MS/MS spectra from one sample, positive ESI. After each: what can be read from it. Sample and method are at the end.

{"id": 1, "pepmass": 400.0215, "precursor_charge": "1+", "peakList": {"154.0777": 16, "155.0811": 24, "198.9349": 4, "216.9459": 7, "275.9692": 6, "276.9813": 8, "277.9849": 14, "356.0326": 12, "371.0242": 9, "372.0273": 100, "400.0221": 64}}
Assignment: Losses from the precursor: CO to 372.0273, CO2 to 356.0326. Small ions: 155.0811 C7H11N2O2+. Eluted at 230 s.

{"id": 2, "pepmass": 255.1589, "precursor_charge": "1+", "peakList": {"83.0858": [13, "C6H11+ (C8H12O4 lost)"], "87.0441": [8, "C4H7O2+ (C10H16O2 lost)"], "93.0699": [4, "C7H9+ (C7H14O4 lost)"], "95.0855": [9, "C7H11+ (C7H12O4 lost)"], "107.0852": [7, "C8H11+ (C6H12O4 lost)"], "109.1012": [18, "C8H13+ (C6H10O4 lost)"], "113.0961": 4, "121.1015": [8, "C9H13+ (C5H10O4 lost)"], "135.0807": 4, "137.0959": [8, "C9H13O+ (C5H10O3 lost)"], "139.0753": [9, "C8H11O2+ (C6H12O2 lost)"], "149.1328": [13, "C11H17+ (C3H6O4 lost)"], "151.1485": [11, "C11H19+ (C3H4O4 lost)"], "167.1434": [10, "C11H19O+ (C3H4O3 lost)"], "193.1595": 3, "195.1378": [100, "C12H19O2+ (C2H4O2 lost)"], "237.1851": 7, "255.1586": [10, "precursor"]}}
Assignment: Likely formula C14H22O4 ([M+H]+, ion C14H23O4+). (p = 0.88). Eluted at 231 s.

{"id": 3, "pepmass": 309.2032, "precursor_charge": "1+", "peakList": {"95.0489": [1, "C6H7O+"], "109.0647": [3, "C7H9O+"], "121.1008": [1, "C9H13+ (C7H17NaO4 lost)"], "123.0805": [3, "C8H11O+ (C8H19NaO3 lost)"], "291.1945": 6, "309.2032": [100, "precursor"]}}
Assignment: Best ion formula, uncertain: C16H30NaO4+. (p = 0.89). Eluted at 233 s.

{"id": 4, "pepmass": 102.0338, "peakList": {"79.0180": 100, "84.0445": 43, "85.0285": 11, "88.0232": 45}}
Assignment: Composition C7H4N+; not identified further. This ion alone may not settle the call. Much of the strong signal is not assigned to this ion. Eluted at 237 s.

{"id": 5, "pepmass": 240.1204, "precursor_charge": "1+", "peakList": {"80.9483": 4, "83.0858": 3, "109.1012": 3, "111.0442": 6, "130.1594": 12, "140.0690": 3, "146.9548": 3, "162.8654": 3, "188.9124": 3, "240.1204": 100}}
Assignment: Best ion formula, uncertain: C10H19NNaO4+. This scan alone may not settle the call. Eluted at 239 s.

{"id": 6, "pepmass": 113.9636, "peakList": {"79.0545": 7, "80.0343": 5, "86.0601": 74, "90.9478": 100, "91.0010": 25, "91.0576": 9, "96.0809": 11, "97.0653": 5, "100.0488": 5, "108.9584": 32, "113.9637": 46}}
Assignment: Unassigned. Eluted at 243 s.

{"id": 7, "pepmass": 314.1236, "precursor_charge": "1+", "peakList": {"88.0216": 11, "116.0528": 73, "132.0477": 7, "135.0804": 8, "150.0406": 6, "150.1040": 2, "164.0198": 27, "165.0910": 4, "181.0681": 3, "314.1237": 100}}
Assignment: Candidate ion formulas, none certain: C15H24NO2S2+ (100% of fragment height). If right, neutral C15H23NO2S2, [M+H]+. Under C15H24NO2S2+: assigned ions: 181.0681 C10H13OS+, 165.0910 C10H13O2+, 164.0198 C5H10NOS2+, 150.0406 C5H12NS2+, 135.0804 C9H11O+, 132.0477 C5H10NOS+, 116.0528 C5H10NS+, 88.0216 C3H6NS+. Eluted at 244 s.

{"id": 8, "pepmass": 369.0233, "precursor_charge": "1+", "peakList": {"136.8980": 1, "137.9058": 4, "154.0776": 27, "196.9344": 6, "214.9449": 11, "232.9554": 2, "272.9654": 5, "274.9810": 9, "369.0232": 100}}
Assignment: Reads as inorganic or metal-containing ion. (p = 0.80). Eluted at 244 s.

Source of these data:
Source: Homo sapiens
Mass spectrometer: Q Exactive
Preparation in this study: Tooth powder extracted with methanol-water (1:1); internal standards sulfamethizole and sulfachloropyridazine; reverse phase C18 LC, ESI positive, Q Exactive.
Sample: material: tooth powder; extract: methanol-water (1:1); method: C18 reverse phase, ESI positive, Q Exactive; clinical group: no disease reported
Title: phase2 1000 teeth
Repository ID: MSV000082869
